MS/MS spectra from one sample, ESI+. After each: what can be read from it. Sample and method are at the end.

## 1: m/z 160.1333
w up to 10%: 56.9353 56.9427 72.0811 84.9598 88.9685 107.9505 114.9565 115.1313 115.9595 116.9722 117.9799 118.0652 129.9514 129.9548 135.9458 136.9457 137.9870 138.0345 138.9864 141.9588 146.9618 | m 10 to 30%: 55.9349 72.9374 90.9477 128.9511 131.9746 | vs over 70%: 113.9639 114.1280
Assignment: Ion formula C8H18NO2+; adduct and structure open. Some main peaks are unassigned, so the spectrum may be mixed. Retention time: 2.0 min.

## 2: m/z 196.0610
w up to 10%: 83.9299 85.9455 102.9484 113.9404 113.9639 119.9510 123.0806 125.9644 126.9722 133.9504 139.0757 140.9516 144.9663 144.9827 149.9613 153.1391 154.9674 156.9660 172.9777 | m 10 to 30%: 122.0320 126.9558 131.9512 | vs over 70%: 121.0286 [C7H5O2+ loss of C2H5NO2]
Assignment: Ion formula probably C9H10NO4+. Retention time: 2.5 min.

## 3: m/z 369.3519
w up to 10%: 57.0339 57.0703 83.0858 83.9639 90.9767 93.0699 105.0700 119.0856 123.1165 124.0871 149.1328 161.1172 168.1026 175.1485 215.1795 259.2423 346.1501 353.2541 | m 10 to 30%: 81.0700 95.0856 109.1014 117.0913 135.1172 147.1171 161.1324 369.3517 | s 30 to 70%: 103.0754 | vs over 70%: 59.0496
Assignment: Ion formula probably C27H45+. Some main peaks are unassigned, so the spectrum may be mixed. Retention time: 3.1 min.

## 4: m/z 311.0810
w up to 10%: 65.0390 68.0498 93.0529 109.0479 110.0601 127.0505 154.0613 [C6H8N3O2+ (piece *Nc1cc(OC)nc(OC)n1)] 155.0692 157.0150 157.0738 158.0072 173.0587 230.0799 236.0338 246.1071 | m 10 to 30%: 92.0495 [C6H6N+ (piece *c1ccc(N)cc1)] 157.0800 218.0231 [C6H8N3O4S+ (piece *S(=O)(=O)Nc1cc(OC)nc(OC)n1)] 245.1034 [C12H13N4O2+ loss of H2O2S] | s 30 to 70%: 108.0445 [C6H6NO+] | vs over 70%: 156.0115 [C6H6NO2S+ (piece *S(=O)(=O)c1ccc(N)cc1)] 156.0768 [C6H10N3O2+ (piece *Nc1cc(OC)nc(OC)n1)] 311.0809 [C12H15N4O4S+ (precursor)]
Assignment: Likely Sulfadimethoxine, COc1cc(NS(=O)(=O)c2ccc(N)cc2)nc(OC)n1 (C12H14N4O4S, [M+H]+). Likely class: Benzene and substituted derivatives. Retention time: 3.4 min.
Chance of each structure for C12H14N4O4S [M+H]+: Sulfadimethoxine, COc1cc(NS(=O)(=O)c2ccc(N)cc2)nc(OC)n1 79%; sulphamoprine, COc1cc(OC)nc(NS(=O)(=O)c2ccc(N)cc2)n1 9%; Sulfadoxine, COc1ncnc(NS(=O)(=O)c2ccc(N)cc2)c1OC 5%; other 7%

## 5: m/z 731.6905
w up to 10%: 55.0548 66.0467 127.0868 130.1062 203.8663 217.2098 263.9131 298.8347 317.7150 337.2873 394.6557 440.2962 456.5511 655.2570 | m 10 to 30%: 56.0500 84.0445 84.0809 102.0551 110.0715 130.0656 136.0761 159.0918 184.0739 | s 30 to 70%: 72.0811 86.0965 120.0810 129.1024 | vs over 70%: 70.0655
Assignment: Small ions: 159.0918 C10H11N2+, 136.0761 C8H10NO+, 130.0656 C9H8N+, 129.1024 C6H13N2O+, 127.0868 C6H11N2O+, 120.0810 C8H10N+, 110.0715 C5H8N3+, 102.0551 C4H8NO2+, 86.0965 C5H12N+, 84.0809 C5H10N+, 84.0445 C4H6NO+, 72.0811 C4H10N+, 70.0655 C4H8N+, 56.0500 C3H6N+, 55.0548 C4H7+. Retention time: 3.8 min.

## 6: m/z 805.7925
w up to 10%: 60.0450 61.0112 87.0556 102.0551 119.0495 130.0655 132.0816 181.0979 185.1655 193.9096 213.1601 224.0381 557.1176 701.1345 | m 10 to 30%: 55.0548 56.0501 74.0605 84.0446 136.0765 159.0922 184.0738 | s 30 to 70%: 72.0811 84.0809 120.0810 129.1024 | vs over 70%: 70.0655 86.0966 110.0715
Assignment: Small ions: 159.0922 C10H11N2+, 129.1024 C6H13N2O+, 120.0810 C8H10N+, 110.0715 C5H8N3+, 102.0551 C4H8NO2+, 87.0556 C3H7N2O+, 86.0966 C5H12N+, 84.0809 C5H10N+, 84.0446 C4H6NO+, 74.0605 C3H8NO+, 72.0811 C4H10N+, 70.0655 C4H8N+, 56.0501 C3H6N+. Retention time: 3.9 min.

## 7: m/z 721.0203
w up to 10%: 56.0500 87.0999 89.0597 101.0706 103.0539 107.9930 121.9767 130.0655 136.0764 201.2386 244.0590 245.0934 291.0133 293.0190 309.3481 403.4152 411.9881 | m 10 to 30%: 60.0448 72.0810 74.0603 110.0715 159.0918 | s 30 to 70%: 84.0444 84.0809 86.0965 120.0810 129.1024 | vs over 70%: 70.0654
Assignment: Small ions: 159.0918 C10H11N2+, 136.0764 C8H10NO+, 130.0655 C9H8N+, 129.1024 C6H13N2O+, 120.0810 C8H10N+, 110.0715 C5H8N3+, 103.0539 C8H7+, 101.0706 C4H9N2O+, 89.0597 C4H9O2+, 86.0965 C5H12N+, 84.0809 C5H10N+, 84.0444 C4H6NO+, 74.0603 C3H8NO+, 72.0810 C4H10N+, 70.0654 C4H8N+, 60.0448 C2H6NO+, 56.0500 C3H6N+. Retention time: 4.4 min.

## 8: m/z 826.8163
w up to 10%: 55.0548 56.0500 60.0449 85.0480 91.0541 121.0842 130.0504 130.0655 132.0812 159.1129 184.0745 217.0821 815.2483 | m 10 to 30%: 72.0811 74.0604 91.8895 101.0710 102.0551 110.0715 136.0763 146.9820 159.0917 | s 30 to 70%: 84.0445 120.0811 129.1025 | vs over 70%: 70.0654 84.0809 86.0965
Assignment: Small ions: 159.1129 C7H15N2O2+, 159.0917 C10H11N2+, 136.0763 C8H10NO+, 130.0655 C9H8N+, 130.0504 C5H8NO3+, 129.1025 C6H13N2O+, 120.0811 C8H10N+, 110.0715 C5H8N3+, 102.0551 C4H8NO2+, 101.0710 C4H9N2O+, 86.0965 C5H12N+, 84.0809 C5H10N+, 84.0445 C4H6NO+, 74.0604 C3H8NO+, 72.0811 C4H10N+, 70.0654 C4H8N+, 60.0449 C2H6NO+, 56.0500 C3H6N+, 55.0548 C4H7+. Retention time: 5.0 min.

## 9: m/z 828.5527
w up to 10%: 57.0704 [C4H9+] 67.0546 [C5H7+] 71.0733 71.0858 [C5H11+] 72.0811 [C4H10N+] 79.0544 [C6H7+] 81.0700 [C6H9+] 83.0858 84.0445 [C4H6NO+] 91.0543 [C7H7+] 91.8870 91.8898 95.0856 [C7H11+] 102.0551 [C4H8NO2+] 105.0701 [C8H9+] 110.0715 130.0658 136.0761 [C8H10NO+] 224.1268 243.2514 639.7162 | m 10 to 30%: 70.0655 [C4H8N+] 84.0809 [C5H10N+] 120.0810 [C8H10N+] 129.1025 | s 30 to 70%: 184.0737 | vs over 70%: 86.0965 [C5H12N+] 146.9820 [C2H5NaO4P+]
Assignment: A weak lead: PC 38:6, C46H80NO8P, [M+Na]+. Retention time: 5.2 min.

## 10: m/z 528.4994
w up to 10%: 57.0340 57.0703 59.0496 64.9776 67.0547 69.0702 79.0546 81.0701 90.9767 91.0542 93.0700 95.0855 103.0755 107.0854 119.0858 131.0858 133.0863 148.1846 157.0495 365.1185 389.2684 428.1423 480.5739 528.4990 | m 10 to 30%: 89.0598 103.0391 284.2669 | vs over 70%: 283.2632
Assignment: Tentative formulas, best first: C32H66NO4+ 0.79. Under C32H66NO4+: fragment formulas: 283.2632 C18H35O2+, 103.0391 C4H7O3+, 95.0855 C7H11+, 93.0700 C7H9+, 59.0496 C3H7O+, 57.0340 C3H5O+. Retention time: 5.2 min.

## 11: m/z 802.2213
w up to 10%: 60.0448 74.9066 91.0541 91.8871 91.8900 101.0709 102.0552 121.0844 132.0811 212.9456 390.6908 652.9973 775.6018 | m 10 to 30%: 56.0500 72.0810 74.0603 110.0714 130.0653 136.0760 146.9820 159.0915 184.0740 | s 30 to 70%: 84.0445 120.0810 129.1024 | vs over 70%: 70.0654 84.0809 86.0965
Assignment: Small ions: 159.0915 C10H11N2+, 136.0760 C8H10NO+, 132.0811 C9H10N+, 130.0653 C9H8N+, 129.1024 C6H13N2O+, 120.0810 C8H10N+, 110.0714 C5H8N3+, 102.0552 C4H8NO2+, 101.0709 C4H9N2O+, 91.0541 C7H7+, 86.0965 C5H12N+, 84.0809 C5H10N+, 84.0445 C4H6NO+, 74.0603 C3H8NO+, 72.0810 C4H10N+, 70.0654 C4H8N+, 60.0448 C2H6NO+, 56.0500 C3H6N+. Retention time: 5.2 min.

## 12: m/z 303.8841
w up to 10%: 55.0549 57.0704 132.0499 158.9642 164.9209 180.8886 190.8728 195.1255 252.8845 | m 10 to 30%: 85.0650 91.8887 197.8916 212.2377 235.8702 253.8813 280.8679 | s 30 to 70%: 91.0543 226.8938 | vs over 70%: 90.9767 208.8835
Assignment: Likely inorganic or metal-containing ion. Retention time: 5.3 min.

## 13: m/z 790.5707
w up to 10%: 57.0340 59.0496 [C3H7O+] 60.0812 67.0545 69.0703 71.0857 [C5H11+] 81.0701 83.0856 85.1014 [C6H13+] 89.0598 91.8880 105.0701 116.0326 120.0813 125.0000 159.1378 185.0771 186.0779 332.0375 349.9314 369.4467 435.2154 535.3992 682.9092 | m 10 to 30%: 57.0703 [C4H9+] 86.0965 [C5H12N+] 146.9820 [C2H5NaO4P+] | vs over 70%: 184.0737
Assignment: Ion formula probably C44H82NNaO7P+. Likely class: Glycerophospholipids. Retention time: 5.4 min.

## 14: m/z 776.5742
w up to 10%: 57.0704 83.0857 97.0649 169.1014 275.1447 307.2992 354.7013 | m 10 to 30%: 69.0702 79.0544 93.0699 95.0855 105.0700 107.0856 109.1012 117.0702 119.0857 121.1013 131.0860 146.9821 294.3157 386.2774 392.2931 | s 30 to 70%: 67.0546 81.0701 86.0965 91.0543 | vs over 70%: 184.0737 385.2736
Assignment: Small ions: 169.1014 C13H13+, 131.0860 C10H11+, 121.1013 C9H13+, 119.0857 C9H11+, 117.0702 C9H9+, 109.1012 C8H13+, 107.0856 C8H11+, 105.0700 C8H9+, 97.0649 C6H9O+, 95.0855 C7H11+, 93.0699 C7H9+, 91.0543 C7H7+, 86.0965 C5H12N+, 83.0857 C6H11+, 81.0701 C6H9+, 79.0544 C6H7+, 69.0702 C5H9+, 67.0546 C5H7+, 57.0704 C4H9+. Retention time: 5.6 min.

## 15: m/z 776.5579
w up to 10%: 117.0701 [C9H9+] 694.7554 728.1030 | m 10 to 30%: 55.0548 [C4H7+] 69.0702 [C5H9+] 81.0701 [C6H9+] 83.0857 [C6H11+] 95.0856 [C7H11+] 105.0700 [C8H9+] 107.0856 [C8H11+] 109.1014 [C8H13+] 119.0858 [C9H11+] 121.1014 [C9H13+] 131.0860 [C10H11+] 133.1016 [C10H13+] 145.1015 [C11H13+] 146.9820 157.1015 [C12H13+] 294.3157 [C20H40N+] 386.2775 | s 30 to 70%: 67.0546 [C5H7+] 79.0544 [C6H7+] 86.0966 [C5H12N+] 91.0543 [C7H7+] 93.0701 [C7H9+] 385.2737 [C25H37O3+] 392.2922 [C20H43NO4P+] | vs over 70%: 184.0737 [C5H15NO4P+]
Assignment: Ion formula probably C45H79NO7P+. Likely class: Glycerophospholipids. Retention time: 5.6 min.

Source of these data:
Sample origin: Homo sapiens
Mass spectrometer: Q Exactive
Study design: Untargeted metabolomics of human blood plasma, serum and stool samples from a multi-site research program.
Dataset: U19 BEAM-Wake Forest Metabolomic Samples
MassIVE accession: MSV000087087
